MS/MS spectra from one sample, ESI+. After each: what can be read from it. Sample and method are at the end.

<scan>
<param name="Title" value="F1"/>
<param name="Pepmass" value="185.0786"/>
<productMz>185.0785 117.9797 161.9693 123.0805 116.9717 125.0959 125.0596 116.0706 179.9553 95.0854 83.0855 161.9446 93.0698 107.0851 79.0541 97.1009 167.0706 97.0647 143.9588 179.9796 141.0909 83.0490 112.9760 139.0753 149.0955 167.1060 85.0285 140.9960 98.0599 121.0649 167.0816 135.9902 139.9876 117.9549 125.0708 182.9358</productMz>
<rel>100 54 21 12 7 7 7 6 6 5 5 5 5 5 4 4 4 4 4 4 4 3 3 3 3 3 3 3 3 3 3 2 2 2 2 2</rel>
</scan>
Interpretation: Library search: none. No confident formula. By mass alone: 116.0706 C5H10NO2+, 107.0851 C8H11+, 97.1009 C7H13+, 83.0855 C6H11+. Observed at 89 s.

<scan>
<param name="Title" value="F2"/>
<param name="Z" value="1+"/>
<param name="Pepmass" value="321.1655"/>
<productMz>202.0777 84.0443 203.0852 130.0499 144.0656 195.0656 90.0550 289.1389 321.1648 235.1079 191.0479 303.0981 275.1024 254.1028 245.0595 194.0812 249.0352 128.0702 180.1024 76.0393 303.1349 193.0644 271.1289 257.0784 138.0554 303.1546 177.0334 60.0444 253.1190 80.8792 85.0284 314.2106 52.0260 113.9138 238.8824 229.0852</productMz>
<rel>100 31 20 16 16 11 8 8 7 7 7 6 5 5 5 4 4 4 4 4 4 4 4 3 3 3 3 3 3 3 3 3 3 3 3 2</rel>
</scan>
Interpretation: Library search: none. No confident formula. By mass alone: 144.0656 C6H10NO3+, 130.0499 C5H8NO3+, 90.0550 C3H8NO2+, 84.0443 C4H6NO+. Observed at 92 s.

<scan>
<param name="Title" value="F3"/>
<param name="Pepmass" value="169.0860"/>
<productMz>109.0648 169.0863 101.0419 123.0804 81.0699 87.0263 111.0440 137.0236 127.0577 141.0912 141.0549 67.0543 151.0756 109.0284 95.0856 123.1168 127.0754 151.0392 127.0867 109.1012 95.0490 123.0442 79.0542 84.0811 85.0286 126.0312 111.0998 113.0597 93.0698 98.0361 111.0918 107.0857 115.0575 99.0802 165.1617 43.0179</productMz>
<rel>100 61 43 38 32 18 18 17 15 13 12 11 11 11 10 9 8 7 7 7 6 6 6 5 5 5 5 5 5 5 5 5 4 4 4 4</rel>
<assignment>"C7H9O+ loss of C2H4O2" "C9H13O3+ (precursor)" "" "C8H11O+ loss of CH2O2" "C6H9+ loss of C3H4O3" "" "C6H7O2+ loss of C3H6O" "" "" "C8H13O2+ loss of CO" "C7H9O3+ loss of C2H4" "C5H7+ loss of C4H6O3" "C9H11O2+ loss of H2O" "C6H5O2+ loss of C3H8O" "C7H11+ loss of C2H2O3" "" "C7H11O2+ loss of C2H2O" "" "" "" "C6H7O+ loss of C3H6O2" "C7H7O2+ loss of C2H6O" "C6H7+ loss of C3H6O3" "" "C4H5O2+ loss of C5H8O" "" "" "C6H9O2+ loss of C3H4O" "C7H9+ loss of C2H4O3" "" "" "C8H11+ loss of CH2O3" "" "" "" ""</assignment>
</scan>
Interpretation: Ion C9H13O3+, likely [M+H]+ of C9H12O3; structure open. Estimated probability 0.88. Observed at 94 s.

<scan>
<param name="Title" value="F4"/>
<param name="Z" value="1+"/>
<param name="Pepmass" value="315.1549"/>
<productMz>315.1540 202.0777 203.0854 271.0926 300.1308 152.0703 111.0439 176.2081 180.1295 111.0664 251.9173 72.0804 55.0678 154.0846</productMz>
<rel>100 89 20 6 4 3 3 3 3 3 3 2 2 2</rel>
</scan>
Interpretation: Best ion formula, uncertain: C14H23N2O6+. This ion alone may not settle the call. Observed at 94 s.

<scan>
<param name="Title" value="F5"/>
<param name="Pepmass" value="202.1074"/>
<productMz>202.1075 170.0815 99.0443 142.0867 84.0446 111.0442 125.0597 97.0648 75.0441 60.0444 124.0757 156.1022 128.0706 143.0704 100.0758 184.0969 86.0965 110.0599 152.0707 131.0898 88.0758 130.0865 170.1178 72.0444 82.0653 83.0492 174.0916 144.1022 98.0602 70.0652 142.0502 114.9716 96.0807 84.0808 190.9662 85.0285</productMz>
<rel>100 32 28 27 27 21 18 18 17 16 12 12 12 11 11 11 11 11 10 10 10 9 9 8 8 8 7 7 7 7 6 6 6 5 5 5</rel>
<assignment>"C9H16NO4+ (precursor)" "C8H12NO3+ loss of CH4O" "C5H7O2+ loss of C4H9NO2" "C7H12NO2+ loss of C2H4O2" "C4H6NO+ loss of C5H10O3" "C6H7O2+ loss of C3H9NO2" "C7H9O2+ loss of C2H7NO2" "C6H9O+ loss of C3H7NO3" "C3H7O2+ loss of C6H9NO2" "C2H6NO+ loss of C7H10O3" "C7H10NO+ loss of C2H6O3" "C8H14NO2+ loss of CH2O2" "C6H10NO2+ loss of C3H6O2" "C7H11O3+ loss of C2H5NO" "C5H10NO+ loss of C4H6O3" "C9H14NO3+ loss of H2O" "C5H12N+ loss of C4H4O4" "C6H8NO+ loss of C3H8O3" "C8H10NO2+ loss of CH6O2" "" "C4H10NO+ loss of C5H6O3" "C6H12NO2+ loss of C3H4O2" "" "C3H6NO+ loss of C6H10O3" "C5H8N+ loss of C4H8O4" "C5H7O+ loss of C4H9NO3" "" "C7H14NO2+ loss of C2H2O2" "C5H8NO+ loss of C4H8O3" "C4H8N+ loss of C5H8O4" "C6H8NO3+ loss of C3H8O" "" "C6H10N+ loss of C3H6O4" "C5H10N+ loss of C4H6O4" "" "C4H5O2+ loss of C5H11NO2"</assignment>
</scan>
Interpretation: Ion formula C9H16NO4+; adduct and structure open. A better scan would help confirm this. Estimated probability 0.98. Observed at 97 s.

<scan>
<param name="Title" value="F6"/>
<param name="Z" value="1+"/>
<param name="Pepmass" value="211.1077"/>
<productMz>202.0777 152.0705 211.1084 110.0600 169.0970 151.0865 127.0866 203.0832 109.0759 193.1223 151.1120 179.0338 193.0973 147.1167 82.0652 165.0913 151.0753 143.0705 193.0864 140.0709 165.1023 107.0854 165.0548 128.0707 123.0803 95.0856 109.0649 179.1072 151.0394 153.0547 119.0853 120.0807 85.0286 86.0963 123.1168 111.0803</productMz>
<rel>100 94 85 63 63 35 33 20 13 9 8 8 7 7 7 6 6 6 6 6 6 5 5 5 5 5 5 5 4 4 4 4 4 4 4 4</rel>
<assignment>"" "C8H10NO2+ loss of C2H5NO" "C10H15N2O3+ (precursor)" "C6H8NO+ loss of C4H7NO2" "C8H13N2O2+ loss of C2H2O" "C8H11N2O+ loss of C2H4O2" "C6H11N2O+ loss of C4H4O2" "" "C6H9N2+ loss of C4H6O3" "" "" "" "C10H13N2O2+ loss of H2O" "" "C5H8N+ loss of C5H7NO3" "" "C9H11O2+ loss of CH4N2O" "C7H11O3+ loss of C3H4N2" "" "C7H10NO2+ loss of C3H5NO" "C9H13N2O+ loss of CH2O2" "C8H11+ loss of C2H4N2O3" "C9H9O3+ loss of CH6N2" "C6H10NO2+ loss of C4H5NO" "C8H11O+ loss of C2H4N2O2" "C7H11+ loss of C3H4N2O3" "C7H9O+ loss of C3H6N2O2" "" "C8H7O3+ loss of C2H8N2" "C8H9O3+ loss of C2H6N2" "C9H11+ loss of CH4N2O3" "C8H10N+ loss of C2H5NO3" "C4H5O2+ loss of C6H10N2O" "C5H12N+ loss of C5H3NO3" "" ""</assignment>
</scan>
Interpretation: Ion formula C10H15N2O3+; adduct and structure open. Estimated probability 0.99. Observed at 98 s.

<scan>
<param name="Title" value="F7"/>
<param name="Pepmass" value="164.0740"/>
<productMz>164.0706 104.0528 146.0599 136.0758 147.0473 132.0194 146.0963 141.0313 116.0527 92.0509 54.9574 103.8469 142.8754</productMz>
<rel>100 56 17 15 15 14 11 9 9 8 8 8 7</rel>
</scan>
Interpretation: Best ion formula, uncertain: C6H14NO2S+. Observed at 103 s.

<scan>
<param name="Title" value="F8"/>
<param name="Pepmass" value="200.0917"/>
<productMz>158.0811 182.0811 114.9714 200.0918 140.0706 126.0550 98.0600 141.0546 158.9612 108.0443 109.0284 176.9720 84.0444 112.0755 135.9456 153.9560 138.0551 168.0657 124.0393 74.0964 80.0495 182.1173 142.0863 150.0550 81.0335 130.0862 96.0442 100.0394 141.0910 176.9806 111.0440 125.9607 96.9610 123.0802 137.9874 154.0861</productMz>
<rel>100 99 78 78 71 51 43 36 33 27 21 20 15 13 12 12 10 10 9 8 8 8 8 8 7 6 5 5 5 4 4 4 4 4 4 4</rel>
<assignment>"C7H12NO3+ loss of C2H2O" "C9H12NO3+ loss of H2O" "" "C9H14NO4+ (precursor)" "C7H10NO2+ loss of C2H4O2" "C6H8NO2+ loss of C3H6O2" "C5H8NO+ loss of C4H6O3" "C7H9O3+ loss of C2H5NO" "" "C6H6NO+ loss of C3H8O3" "C6H5O2+ loss of C3H9NO2" "" "C4H6NO+ loss of C5H8O3" "C6H10NO+ loss of C3H4O3" "" "" "C7H8NO2+ loss of C2H6O2" "C8H10NO3+ loss of CH4O" "C6H6NO2+ loss of C3H8O2" "" "C5H6N+ loss of C4H8O4" "" "C7H12NO2+ loss of C2H2O2" "C8H8NO2+ loss of CH6O2" "C5H5O+ loss of C4H9NO3" "C6H12NO2+ loss of C3H2O2" "C5H6NO+ loss of C4H8O3" "C4H6NO2+ loss of C5H8O2" "C8H13O2+ loss of CHNO2" "" "C6H7O2+ loss of C3H7NO2" "" "" "" "" ""</assignment>
</scan>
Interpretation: [M+H-H2O]+ of C9H15NO5; a weak lead is COC1C2COC(O2)C(NC(C)=O)C1O or something close to it. Estimated probability 0.50. Observed at 108 s.

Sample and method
Listed for the study as a whole: Synechococcus, environmental samples
Acquired on: Orbitrap Exploris 480
Material: DOM extract with medium algal extract (15 ug)
Method: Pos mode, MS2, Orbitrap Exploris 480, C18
Data set: DOM Interlab Ring Trial LCMS - Lab 26
